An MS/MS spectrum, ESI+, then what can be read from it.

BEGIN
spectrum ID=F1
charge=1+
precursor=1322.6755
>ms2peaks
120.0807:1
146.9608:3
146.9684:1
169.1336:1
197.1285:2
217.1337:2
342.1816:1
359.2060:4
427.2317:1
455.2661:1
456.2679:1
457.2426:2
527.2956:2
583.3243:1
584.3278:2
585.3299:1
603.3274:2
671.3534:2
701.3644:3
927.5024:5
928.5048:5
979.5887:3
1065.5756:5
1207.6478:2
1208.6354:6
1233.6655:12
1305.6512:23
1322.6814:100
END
Small ions: 169.1336 C9H17N2O+, 120.0807 C8H10N+. RT = 7.2 min

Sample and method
Organism: Bifidobacterium longum
Instrument: Orbitrap Fusion Lumos
Preparation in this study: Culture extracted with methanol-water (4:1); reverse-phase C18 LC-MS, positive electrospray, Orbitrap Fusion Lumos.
Study design: Bifidobacterium longum was grown for 8 hours with or without a bile salt hydrolase inhibitor (GR-7) and with cholic acid and deoxycholic acid. The study examines how inhibiting bile salt hydrolase changes the metabolome, with media and blank controls.
Run details: treatment: GR-7 (bile salt hydrolase inhibitor) with cholic acid and deoxycholic acid; extract: methanol-water (4:1); material: culture; time: 8 hours; method: C18 reverse phase, positive ESI, Orbitrap Fusion Lumos
Project: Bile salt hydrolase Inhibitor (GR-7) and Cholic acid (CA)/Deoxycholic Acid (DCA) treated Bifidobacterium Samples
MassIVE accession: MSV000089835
